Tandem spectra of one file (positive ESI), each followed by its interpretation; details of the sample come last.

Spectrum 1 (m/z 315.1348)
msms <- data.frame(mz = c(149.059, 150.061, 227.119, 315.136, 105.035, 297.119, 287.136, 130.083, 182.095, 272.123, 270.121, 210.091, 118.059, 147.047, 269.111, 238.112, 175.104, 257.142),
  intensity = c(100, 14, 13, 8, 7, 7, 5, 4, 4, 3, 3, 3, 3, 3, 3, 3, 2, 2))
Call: Ion formula C17H19N2O4+; adduct and structure open. This scan alone may not settle the call. RT 201 s.

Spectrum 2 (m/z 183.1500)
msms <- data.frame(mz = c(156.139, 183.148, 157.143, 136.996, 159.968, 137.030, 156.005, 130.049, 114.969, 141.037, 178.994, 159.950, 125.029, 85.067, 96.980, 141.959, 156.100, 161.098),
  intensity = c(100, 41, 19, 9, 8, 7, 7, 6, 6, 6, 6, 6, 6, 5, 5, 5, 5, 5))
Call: Ion C10H19N2O+, likely [M+H]+ of C10H18N2O; structure open. This scan alone may not settle the call. Confidence 0.89. RT 179 s.

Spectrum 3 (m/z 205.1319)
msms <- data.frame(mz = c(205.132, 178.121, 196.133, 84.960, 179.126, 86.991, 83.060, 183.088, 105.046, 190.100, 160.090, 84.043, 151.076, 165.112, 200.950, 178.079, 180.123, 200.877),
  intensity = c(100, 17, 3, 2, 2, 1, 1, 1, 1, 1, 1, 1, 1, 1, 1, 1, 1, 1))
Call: Assigned ions: 178.121 C9H17NNaO+, 84.043 C2H7NNaO+, 83.060 C4H7N2+. Ion formula probably C10H18N2NaO+. Confidence 0.84. RT 181 s.

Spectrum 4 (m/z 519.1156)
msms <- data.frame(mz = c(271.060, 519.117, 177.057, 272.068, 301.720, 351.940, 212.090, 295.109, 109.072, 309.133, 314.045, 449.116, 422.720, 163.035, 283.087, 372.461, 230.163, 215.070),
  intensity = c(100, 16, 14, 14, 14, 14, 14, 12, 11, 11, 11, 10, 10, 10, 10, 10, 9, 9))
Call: Peaks explained: 271.060 C15H11O5+, 215.070 C13H11O3+. Ion formula probably C24H23O13+. Confidence 0.55. RT 189 s.

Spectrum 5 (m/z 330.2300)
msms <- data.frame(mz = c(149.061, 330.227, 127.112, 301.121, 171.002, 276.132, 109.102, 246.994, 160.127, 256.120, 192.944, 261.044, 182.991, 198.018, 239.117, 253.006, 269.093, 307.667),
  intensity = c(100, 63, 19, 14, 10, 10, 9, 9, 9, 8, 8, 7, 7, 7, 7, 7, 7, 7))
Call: Ion formula probably C17H32NO5+. This scan alone may not settle the call. Confidence 0.73. RT 199 s.

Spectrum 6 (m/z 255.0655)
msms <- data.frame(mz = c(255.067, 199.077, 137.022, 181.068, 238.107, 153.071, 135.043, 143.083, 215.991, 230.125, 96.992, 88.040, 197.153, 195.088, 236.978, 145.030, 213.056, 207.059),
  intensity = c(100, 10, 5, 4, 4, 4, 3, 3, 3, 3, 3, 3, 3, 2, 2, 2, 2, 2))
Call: Main product ions: 199.077 C13H11O2+, 153.071 C12H9+. Ion C15H11O4+, likely [M+H]+ of C15H10O4; structure open. RT 199 s.

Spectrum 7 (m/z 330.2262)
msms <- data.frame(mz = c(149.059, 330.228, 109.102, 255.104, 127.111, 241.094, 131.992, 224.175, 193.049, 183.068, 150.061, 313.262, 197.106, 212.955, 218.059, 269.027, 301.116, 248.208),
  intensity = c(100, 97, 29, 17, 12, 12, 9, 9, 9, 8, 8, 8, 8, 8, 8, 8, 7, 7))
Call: Ion formula probably C17H32NO5+. This scan alone may not settle the call. RT 198 s.

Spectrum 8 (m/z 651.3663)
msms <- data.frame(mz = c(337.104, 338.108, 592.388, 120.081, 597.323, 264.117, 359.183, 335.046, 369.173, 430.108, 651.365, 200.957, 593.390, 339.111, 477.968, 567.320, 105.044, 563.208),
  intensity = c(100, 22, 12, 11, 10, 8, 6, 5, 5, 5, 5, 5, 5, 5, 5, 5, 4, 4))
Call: Ion formula probably C32H51N4O10+. This scan alone may not settle the call. Confidence 0.68. RT 191 s.
Possible structures for C32H50N4O10 [M+H]+ (probability): CC(C)CC(NC(=O)C(Cc1ccccc1)NCC(=O)C(O)C(O)C(O)CO)C(=O)NC(CC(C)C)C(=O)N1CCCC1C(=O)O (in silico) 11%; none of these 89%

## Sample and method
Sample origin: Homo sapiens
Mass spectrometer: impact
Study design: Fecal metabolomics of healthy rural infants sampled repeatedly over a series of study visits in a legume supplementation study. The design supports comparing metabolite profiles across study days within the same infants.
Run details: clinical group: healthy; time: day 24; material: feces; extract: ethanol-water (9:1); method: C18 reverse phase, ESI positive, Maxis Impact HD
Data set: Malawi Legume Study
